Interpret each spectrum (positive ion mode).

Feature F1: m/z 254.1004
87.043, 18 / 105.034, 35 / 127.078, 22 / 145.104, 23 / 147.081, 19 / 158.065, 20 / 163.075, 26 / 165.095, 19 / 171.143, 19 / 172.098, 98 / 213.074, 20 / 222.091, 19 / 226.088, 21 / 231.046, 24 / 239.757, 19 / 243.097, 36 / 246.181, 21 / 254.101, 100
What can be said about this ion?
Tentative composition C10H17NNaO5+. This ion alone may not settle the call. It comes off at 2.6 min.

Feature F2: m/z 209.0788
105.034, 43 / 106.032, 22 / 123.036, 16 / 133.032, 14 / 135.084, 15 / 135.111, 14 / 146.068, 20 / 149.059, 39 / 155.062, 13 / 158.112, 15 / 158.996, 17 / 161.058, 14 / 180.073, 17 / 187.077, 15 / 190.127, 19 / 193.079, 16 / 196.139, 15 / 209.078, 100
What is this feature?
Tentative composition C9H14NaO4+. This ion alone may not settle the call. Some main peaks are unassigned, so the spectrum may be mixed. It comes off at 2.2 min.

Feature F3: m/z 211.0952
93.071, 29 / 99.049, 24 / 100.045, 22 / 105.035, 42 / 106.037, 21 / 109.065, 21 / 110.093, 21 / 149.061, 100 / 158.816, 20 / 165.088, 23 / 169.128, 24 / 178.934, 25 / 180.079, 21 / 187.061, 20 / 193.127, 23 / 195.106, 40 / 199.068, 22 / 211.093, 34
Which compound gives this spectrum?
Tentative composition C11H15O4+. A better scan would help confirm this. Some main peaks are unassigned, so the spectrum may be mixed. It comes off at 2.7 min.

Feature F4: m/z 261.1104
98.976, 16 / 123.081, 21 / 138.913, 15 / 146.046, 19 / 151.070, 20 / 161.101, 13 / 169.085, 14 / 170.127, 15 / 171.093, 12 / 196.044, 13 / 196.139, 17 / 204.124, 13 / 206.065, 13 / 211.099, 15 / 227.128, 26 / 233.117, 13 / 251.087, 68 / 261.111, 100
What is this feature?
Tentative composition C13H18NaO4+. This ion alone may not settle the call. Some main peaks are unassigned, so the spectrum may be mixed. It comes off at 2.6 min.

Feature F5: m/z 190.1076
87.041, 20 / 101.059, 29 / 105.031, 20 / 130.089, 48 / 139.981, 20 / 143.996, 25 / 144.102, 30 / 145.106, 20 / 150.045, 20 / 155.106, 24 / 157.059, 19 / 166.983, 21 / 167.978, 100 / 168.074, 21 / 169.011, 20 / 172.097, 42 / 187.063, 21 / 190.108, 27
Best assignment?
Tentative composition C8H16NO4+. Some main peaks are unassigned, so the spectrum may be mixed. It comes off at 2.2 min.

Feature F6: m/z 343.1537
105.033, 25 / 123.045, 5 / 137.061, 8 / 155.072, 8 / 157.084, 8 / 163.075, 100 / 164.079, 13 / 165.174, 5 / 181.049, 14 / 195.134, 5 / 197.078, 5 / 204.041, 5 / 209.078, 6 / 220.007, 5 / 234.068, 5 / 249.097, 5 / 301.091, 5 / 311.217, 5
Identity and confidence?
Tentatively Di(propylene glycol) dibenzoate, CC(COCC(C)OC(=O)c1ccccc1)OC(=O)c1ccccc1 (C20H22O5, [M+H]+). It comes off at 2.6 min.
Assigned peaks: 105.033 = C7H5O+; 123.045 = C7H7O2+; 137.061 = C8H9O2+; 155.072 = C8H11O3+; 163.075 = C10H11O2+; 181.049 = C9H9O4+
Ranked candidates for C20H22O5 [M+H]+: Di(propylene glycol) dibenzoate, CC(COCC(C)OC(=O)c1ccccc1)OC(=O)c1ccccc1: 0.54; 2-(2-benzoyloxypropoxy)propyl benzoate, CC(COC(=O)c1ccccc1)OCC(C)OC(=O)c1ccccc1: 0.07; 3-(3-benzoyloxypropoxy)propyl benzoate, O=C(OCCCOCCCOC(=O)c1ccccc1)c1ccccc1: 0.06; none of these: 0.33

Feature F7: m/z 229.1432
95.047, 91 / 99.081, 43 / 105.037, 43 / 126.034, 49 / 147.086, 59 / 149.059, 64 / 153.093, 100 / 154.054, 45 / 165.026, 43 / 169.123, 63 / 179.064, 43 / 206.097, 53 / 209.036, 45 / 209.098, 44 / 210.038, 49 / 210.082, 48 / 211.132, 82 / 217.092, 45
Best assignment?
Tentative composition C12H21O4+. Some main peaks are unassigned, so the spectrum may be mixed. It comes off at 2.4 min.

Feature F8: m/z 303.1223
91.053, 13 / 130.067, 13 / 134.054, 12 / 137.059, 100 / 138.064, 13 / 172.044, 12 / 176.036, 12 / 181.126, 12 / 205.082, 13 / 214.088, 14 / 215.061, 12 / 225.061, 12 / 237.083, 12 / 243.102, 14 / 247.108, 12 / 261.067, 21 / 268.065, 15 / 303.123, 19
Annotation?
Tentative composition C17H19O5+. A better scan would help confirm this. Some main peaks are unassigned, so the spectrum may be mixed. It comes off at 2.4 min.

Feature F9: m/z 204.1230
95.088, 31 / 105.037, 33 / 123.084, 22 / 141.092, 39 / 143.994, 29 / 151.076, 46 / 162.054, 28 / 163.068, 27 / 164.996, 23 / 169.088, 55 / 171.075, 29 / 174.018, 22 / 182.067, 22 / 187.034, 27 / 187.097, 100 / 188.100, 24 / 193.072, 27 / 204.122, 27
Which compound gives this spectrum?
The ion is C9H18NO4+. Some main peaks are unassigned, so the spectrum may be mixed. It comes off at 2.5 min.

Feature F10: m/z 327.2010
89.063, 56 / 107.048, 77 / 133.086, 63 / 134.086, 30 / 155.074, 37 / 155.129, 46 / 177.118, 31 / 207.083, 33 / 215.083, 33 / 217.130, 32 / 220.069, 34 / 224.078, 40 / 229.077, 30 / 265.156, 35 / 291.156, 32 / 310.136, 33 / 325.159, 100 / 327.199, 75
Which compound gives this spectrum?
Tentative composition C14H31O8+. Some main peaks are unassigned, so the spectrum may be mixed. It comes off at 2.4 min.

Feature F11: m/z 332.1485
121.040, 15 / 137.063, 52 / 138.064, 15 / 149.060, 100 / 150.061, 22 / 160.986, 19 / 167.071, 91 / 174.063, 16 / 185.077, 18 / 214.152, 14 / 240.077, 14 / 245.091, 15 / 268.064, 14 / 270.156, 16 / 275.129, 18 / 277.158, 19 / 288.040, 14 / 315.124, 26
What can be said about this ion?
Tentative composition C18H22NO5+. A better scan would help confirm this. Some main peaks are unassigned, so the spectrum may be mixed. It comes off at 2.4 min.

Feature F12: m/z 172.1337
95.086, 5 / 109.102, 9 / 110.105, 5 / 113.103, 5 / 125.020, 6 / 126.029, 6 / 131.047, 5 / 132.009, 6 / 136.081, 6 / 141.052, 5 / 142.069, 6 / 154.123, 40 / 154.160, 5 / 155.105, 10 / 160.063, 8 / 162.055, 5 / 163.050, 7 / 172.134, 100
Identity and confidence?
The ion is C9H18NO2+. May be an in-source fragment. It comes off at 2.7 min.

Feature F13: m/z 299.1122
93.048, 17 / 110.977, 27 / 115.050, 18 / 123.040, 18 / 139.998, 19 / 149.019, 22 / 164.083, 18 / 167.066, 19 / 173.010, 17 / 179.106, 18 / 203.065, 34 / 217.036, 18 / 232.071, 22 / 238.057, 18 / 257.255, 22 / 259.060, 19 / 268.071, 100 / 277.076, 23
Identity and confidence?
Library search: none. No formula scored well. Neutral losses: CH5N to 268.071. It comes off at 2.4 min.

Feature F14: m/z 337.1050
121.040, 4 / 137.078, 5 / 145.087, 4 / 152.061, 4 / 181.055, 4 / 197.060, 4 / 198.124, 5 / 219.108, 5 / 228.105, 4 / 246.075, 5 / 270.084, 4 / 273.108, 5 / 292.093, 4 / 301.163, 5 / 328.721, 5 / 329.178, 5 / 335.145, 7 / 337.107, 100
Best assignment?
Tentative composition C18H18NaO5+. This ion alone may not settle the call. It comes off at 2.5 min.

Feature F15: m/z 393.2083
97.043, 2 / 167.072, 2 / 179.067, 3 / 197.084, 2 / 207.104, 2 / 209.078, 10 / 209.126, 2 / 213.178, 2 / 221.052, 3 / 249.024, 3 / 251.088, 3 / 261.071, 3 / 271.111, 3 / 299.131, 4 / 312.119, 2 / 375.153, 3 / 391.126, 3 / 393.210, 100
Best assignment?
Tentative composition C16H34NaO9+. This ion alone may not settle the call. It comes off at 2.5 min.

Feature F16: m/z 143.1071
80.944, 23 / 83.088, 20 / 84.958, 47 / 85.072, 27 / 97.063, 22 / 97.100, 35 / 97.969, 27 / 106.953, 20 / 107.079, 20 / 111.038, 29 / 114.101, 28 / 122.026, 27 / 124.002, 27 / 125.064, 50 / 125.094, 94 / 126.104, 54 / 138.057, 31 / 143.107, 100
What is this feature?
The ion is C8H15O2+. Some main peaks are unassigned, so the spectrum may be mixed. It comes off at 2.1 min.

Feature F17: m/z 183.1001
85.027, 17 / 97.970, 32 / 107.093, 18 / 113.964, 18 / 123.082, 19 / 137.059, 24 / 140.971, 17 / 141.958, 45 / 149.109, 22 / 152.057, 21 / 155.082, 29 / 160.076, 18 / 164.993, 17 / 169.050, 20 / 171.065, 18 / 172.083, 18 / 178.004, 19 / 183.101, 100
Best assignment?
Tentative composition C10H15O3+. A better scan would help confirm this. Some main peaks are unassigned, so the spectrum may be mixed. It comes off at 2.5 min.

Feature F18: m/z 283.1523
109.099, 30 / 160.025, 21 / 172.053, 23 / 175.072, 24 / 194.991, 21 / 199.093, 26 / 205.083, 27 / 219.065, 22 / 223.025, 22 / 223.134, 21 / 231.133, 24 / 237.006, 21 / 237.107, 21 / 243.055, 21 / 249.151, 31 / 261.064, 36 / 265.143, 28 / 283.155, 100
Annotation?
Tentative composition C15H23O5+. A better scan would help confirm this. Some main peaks are unassigned, so the spectrum may be mixed. It comes off at 2.5 min.

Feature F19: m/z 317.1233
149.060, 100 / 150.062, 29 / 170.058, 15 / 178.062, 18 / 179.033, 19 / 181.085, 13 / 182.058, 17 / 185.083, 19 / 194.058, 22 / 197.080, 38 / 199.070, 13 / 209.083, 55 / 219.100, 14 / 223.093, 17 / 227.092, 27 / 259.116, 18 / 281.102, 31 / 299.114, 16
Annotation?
Ion C14H21O8+, likely [M+H]+ of C14H20O8; structure open. It comes off at 2.3 min.
Assigned peaks: 149.060 = C9H9O2+; 181.085 = C10H13O3+; 197.080 = C10H13O4+; 219.100 = C13H15O3+ (loss of CH6O5); 227.092 = C11H15O5+ (loss of C3H6O3); 259.116 = C12H19O6+ (loss of C2H2O2); 281.102 = C14H17O6+ (loss of 2 H2O); 299.114 = C14H19O7+ (loss of H2O)

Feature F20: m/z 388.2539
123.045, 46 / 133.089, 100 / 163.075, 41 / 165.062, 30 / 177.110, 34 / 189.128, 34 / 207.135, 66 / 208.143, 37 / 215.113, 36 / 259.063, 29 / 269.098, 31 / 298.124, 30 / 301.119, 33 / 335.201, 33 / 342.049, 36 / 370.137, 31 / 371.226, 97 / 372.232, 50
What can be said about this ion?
The ion is C16H38NO9+. A better scan would help confirm this. Some main peaks are unassigned, so the spectrum may be mixed. It comes off at 2.6 min.

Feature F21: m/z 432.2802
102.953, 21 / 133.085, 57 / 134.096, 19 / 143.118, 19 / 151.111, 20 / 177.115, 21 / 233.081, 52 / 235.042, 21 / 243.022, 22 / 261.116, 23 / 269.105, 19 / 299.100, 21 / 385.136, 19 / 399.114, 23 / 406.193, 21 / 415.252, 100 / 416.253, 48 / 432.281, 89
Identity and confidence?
The ion is C18H42NO10+. A better scan would help confirm this. It comes off at 2.7 min.

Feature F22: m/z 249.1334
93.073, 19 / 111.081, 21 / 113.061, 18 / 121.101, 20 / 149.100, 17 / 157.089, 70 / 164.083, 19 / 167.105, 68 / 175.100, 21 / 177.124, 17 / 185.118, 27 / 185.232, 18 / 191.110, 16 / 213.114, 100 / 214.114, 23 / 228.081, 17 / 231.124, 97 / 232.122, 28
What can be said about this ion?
Tentative composition C11H21O6+. A better scan would help confirm this. Some main peaks are unassigned, so the spectrum may be mixed. It comes off at 2.7 min.

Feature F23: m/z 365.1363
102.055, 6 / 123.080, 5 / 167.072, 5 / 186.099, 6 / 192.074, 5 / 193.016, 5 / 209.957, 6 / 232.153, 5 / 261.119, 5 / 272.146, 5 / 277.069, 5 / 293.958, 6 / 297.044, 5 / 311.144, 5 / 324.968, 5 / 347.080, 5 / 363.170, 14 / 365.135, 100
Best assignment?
The ion is C20H22NaO5+. This ion alone may not settle the call. It comes off at 2.5 min.

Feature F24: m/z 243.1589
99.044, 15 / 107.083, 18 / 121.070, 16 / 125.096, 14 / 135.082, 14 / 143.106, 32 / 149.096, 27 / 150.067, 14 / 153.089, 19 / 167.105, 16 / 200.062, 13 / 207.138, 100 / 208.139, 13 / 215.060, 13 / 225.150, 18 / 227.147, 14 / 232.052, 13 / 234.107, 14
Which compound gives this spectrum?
Tentative composition C13H23O4+. Some main peaks are unassigned, so the spectrum may be mixed. It comes off at 2.6 min.

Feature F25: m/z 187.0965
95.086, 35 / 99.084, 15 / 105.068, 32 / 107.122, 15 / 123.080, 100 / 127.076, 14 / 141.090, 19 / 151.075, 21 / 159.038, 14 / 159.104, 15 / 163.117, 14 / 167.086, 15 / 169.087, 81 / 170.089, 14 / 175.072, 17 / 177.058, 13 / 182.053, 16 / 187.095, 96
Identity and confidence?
Ion C9H15O4+, likely [M+H]+ of C9H14O4; structure open. It comes off at 2.5 min.

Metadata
Source: Homo sapiens
Mass spectrometer: maXis (Bruker Daltonics maXis series)
Preparation in this study: Stool swab extraction in 96-well plates; C18 reversed-phase LC-MS/MS, positive mode, maXis QTOF.
Sample metadata: material: human stool
Dataset: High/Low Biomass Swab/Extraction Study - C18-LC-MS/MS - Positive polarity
